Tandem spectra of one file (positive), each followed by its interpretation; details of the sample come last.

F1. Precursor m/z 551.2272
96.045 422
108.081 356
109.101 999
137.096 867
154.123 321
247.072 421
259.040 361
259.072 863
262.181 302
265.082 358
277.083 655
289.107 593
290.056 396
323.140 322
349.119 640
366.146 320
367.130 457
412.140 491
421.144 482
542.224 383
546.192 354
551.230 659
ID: Fragments with one fitting formula: 154.123 C9H16NO+, 137.096 C9H13O+, 109.101 C8H13+, 108.081 C7H10N+, 96.045 C5H6NO+. Retention 21.6 min.

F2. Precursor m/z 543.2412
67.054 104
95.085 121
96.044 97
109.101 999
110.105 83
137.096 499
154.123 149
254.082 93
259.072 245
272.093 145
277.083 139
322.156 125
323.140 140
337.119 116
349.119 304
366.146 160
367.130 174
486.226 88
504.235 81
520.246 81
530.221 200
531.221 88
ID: Fragments with one fitting formula: 154.123 C9H16NO+, 137.096 C9H13O+, 109.101 C8H13+, 96.044 C5H6NO+, 95.085 C7H11+, 67.054 C5H7+. Retention 21.7 min.

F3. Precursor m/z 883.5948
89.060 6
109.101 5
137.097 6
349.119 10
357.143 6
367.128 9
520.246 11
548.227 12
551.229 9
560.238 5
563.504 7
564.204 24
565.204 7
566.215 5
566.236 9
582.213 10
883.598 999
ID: Fragments with one fitting formula: 137.097 C9H13O+, 89.060 C4H9O2+. Often a marker: 89.060 (polyethylene glycol unit); isomers are possible. Retention 21.8 min.

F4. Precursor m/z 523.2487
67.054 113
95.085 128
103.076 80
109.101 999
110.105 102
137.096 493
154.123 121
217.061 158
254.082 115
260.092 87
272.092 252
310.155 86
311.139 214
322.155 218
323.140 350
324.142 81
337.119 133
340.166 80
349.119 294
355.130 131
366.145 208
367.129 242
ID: Fragments with one fitting formula: 154.123 C9H16NO+, 137.096 C9H13O+, 109.101 C8H13+, 103.076 C5H11O2+, 95.085 C7H11+, 67.054 C5H7+. Retention 21.9 min.

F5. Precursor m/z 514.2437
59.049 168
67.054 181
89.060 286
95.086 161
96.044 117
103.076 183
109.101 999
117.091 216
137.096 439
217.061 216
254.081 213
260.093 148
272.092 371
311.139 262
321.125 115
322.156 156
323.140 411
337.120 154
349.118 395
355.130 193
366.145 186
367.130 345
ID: Fragments with one fitting formula: 117.091 C6H13O2+, 109.101 C8H13+, 103.076 C5H11O2+, 95.086 C7H11+, 89.060 C4H9O2+, 67.054 C5H7+, 59.049 C3H7O+. Often a marker: 89.060 (polyethylene glycol unit); isomers are possible. Retention 21.9 min.

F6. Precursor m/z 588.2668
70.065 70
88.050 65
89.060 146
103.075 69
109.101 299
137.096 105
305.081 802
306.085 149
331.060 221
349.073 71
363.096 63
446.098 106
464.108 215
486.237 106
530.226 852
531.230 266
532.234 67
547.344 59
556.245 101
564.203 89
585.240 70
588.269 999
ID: Best ion formula, uncertain: C31H39N3NaO7+. Confidence 0.63. Retention 21.9 min.
Peak formulas, by exact mass: 70.065 C4H8N+ | 103.075 C5H11O2+ | 109.101 C8H13+ | 137.096 C9H13O+ | 305.081 C19H13O4+ | 331.060 C20H11O5+ | 363.096 C18H16N2NaO5+ | 486.237 C27H33N3NaO4+ | 530.226 C28H33N3NaO6+ | 556.245 C30H35N3NaO6+ | 588.269 precursor

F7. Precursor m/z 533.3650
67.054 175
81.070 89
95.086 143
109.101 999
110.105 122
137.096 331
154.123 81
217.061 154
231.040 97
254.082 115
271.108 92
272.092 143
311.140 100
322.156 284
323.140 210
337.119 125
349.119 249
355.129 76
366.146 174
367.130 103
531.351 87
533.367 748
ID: Fragments with one fitting formula: 154.123 C9H16NO+, 137.096 C9H13O+, 109.101 C8H13+, 95.086 C7H11+, 81.070 C6H9+, 67.054 C5H7+. Retention 22.0 min.

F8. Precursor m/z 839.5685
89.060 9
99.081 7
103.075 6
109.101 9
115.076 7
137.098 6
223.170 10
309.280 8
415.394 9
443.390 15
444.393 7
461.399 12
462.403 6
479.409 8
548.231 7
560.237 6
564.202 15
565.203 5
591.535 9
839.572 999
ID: Ion C41H84NaO15+, likely [M+Na]+ of C41H84O15; structure open. Another ion of the same compound would help confirm this. Confidence 0.71. Retention 22.0 min.
Peak formulas, by exact mass: 89.060 C4H9O2+ | 99.081 C6H11O+ | 103.075 C5H11O2+ | 109.101 C8H13+ | 115.076 C6H11O2+ | 223.170 C14H23O2+ | 309.280 C20H37O2+ | 415.394 C29H51O+ | 443.390 C30H51O2+ | 479.409 C28H56NaO4+ | 839.572 precursor

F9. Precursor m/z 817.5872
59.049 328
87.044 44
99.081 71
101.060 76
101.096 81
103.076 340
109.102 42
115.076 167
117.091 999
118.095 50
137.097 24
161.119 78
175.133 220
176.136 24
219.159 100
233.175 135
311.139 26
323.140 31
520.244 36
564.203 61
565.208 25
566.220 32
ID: Ion C41H85O15+, likely [M+H]+ of C41H84O15; structure open. Confidence 0.77. Retention 22.0 min.
Peak formulas, by exact mass: 59.049 C3H7O+ | 87.044 C4H7O2+ | 99.081 C6H11O+ | 101.060 C5H9O2+ | 101.096 C6H13O+ | 103.076 C5H11O2+ | 109.102 C8H13+ | 115.076 C6H11O2+ | 117.091 C6H13O2+ | 175.133 C9H19O3+ | 219.159 C11H23O4+ | 233.175 C12H25O4+
Chance of each structure for C41H84O15 [M+H]+: CCOCC(O)COC(C)COC(C)COC(C)COC(C)COC(C)COC(C)COC(C)COC(C)COC(C)COC(C)COC(C)COC(C)CO, p=0.15 | CC(CO)OCC(C)OCC(C)OCC(C)OCC(C)OCC(C)OCC(C)OCC(C)OCC(C)OCC(C)OCC(C)OCC(C)OCC(C)OCCO (in silico), p=0.03 | something else, p=0.82

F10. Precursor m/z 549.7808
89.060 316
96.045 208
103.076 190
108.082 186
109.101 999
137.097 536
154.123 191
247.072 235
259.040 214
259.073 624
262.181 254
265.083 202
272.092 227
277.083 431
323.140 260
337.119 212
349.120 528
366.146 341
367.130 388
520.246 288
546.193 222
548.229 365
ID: Fragments with one fitting formula: 154.123 C9H16NO+, 137.097 C9H13O+, 109.101 C8H13+, 103.076 C5H11O2+, 96.045 C5H6NO+, 89.060 C4H9O2+. Often a marker: 89.060 (polyethylene glycol unit); isomers are possible. Retention 22.1 min.

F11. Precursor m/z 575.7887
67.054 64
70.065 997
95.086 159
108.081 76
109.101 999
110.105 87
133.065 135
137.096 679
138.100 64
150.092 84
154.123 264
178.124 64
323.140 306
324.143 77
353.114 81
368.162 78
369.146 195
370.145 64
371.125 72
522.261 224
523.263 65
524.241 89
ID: Fragments with one fitting formula: 154.123 C9H16NO+, 150.092 C9H12NO+, 137.096 C9H13O+, 109.101 C8H13+, 108.081 C7H10N+, 95.086 C7H11+, 70.065 C4H8N+, 67.054 C5H7+. Often a marker: 70.065 (proline immonium); isomers are possible. Retention 22.1 min.

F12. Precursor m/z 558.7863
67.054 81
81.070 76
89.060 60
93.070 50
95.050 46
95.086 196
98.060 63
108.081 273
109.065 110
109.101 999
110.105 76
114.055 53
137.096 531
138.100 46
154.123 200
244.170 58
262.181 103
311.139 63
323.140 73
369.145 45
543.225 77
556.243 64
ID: Fragments with one fitting formula: 154.123 C9H16NO+, 137.096 C9H13O+, 114.055 C5H8NO2+, 109.101 C8H13+, 109.065 C7H9O+, 108.081 C7H10N+, 98.060 C5H8NO+, 95.086 C7H11+, 93.070 C7H9+, 89.060 C4H9O2+, 81.070 C6H9+, 67.054 C5H7+. Retention 22.1 min.

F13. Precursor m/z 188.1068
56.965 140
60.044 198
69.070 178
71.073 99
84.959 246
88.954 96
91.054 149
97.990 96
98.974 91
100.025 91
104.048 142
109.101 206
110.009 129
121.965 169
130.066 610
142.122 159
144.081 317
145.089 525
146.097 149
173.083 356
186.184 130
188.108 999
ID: Ion C12H14NO+, likely [M+H]+ of C12H13NO; structure open. Confidence 0.81. Retention 22.1 min.
Peak formulas, by exact mass: 60.044 C2H6NO+ | 69.070 C5H9+ | 91.054 C7H7+ | 130.066 C9H8N+ | 144.081 C10H10N+ | 145.089 C10H11N+• | 146.097 C10H12N+ | 173.083 C11H11NO+• | 188.108 precursor
Chance of each structure: 5-(5-methyl-2-furyl)-2,3-dihydro-1H-pyrrolizine, Cc1ccc(-c2ccc3n2CCC3)o1 as [M+H]+, p=0.07 | 1-ethyl-6-methoxyquinolin-1-ium, CC[n+]1cccc2cc(OC)ccc21 as [M]+, p=0.03 | something else, p=0.90

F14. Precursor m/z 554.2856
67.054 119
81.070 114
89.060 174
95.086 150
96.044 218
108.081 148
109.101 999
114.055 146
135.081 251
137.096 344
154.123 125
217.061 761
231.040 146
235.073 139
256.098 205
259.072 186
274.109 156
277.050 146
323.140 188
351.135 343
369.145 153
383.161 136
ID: Ion C30H40N3O7+, likely [M+H]+ of C30H39N3O7; structure open. Confidence 0.83. Retention 22.1 min.
Peak formulas, by exact mass: 67.054 C5H7+ | 81.070 C6H9+ | 95.086 C7H11+ | 96.044 C5H6NO+ | 108.081 C7H10N+ | 109.101 C8H13+ | 114.055 C5H8NO2+ | 135.081 C9H11O+ | 137.096 C9H13O+ | 154.123 C9H16NO+ | 217.061 C11H9N2O3+ | 231.040 C11H7N2O4+ | 256.098 C15H14NO3+ | 259.072 C13H11N2O4+ | 277.050 C17H9O4+ | 323.140 C19H19N2O3+ | 351.135 C20H19N2O4+ | 369.145 C20H21N2O5+ | 383.161 C21H23N2O5+

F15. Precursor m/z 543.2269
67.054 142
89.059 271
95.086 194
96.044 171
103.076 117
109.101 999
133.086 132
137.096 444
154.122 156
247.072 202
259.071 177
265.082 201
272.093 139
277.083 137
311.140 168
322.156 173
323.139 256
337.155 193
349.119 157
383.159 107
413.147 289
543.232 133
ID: Ranked ion formulas (unconfirmed): C27H35N4O6S+ (100% of fragment height). Fragments with one fitting formula: 137.096 C9H13O+, 133.086 C6H13O3+, 109.101 C8H13+, 103.076 C5H11O2+, 96.044 C5H6NO+, 95.086 C7H11+, 89.059 C4H9O2+, 67.054 C5H7+. Often a marker: 89.059 (polyethylene glycol unit); isomers are possible. Retention 22.2 min.

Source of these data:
Sample origin: Streptomyces
Instrument: maXis
Study design: Paired omics dataset of Pseudomonas, Streptomyces and Nocardia strains grown in different media, with medium controls and blanks. Metabolites were profiled by LC-MS for molecular networking.
Preparation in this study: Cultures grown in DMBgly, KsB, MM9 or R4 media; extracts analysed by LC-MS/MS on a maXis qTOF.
Run details: medium: R4; strain: SW4
Title: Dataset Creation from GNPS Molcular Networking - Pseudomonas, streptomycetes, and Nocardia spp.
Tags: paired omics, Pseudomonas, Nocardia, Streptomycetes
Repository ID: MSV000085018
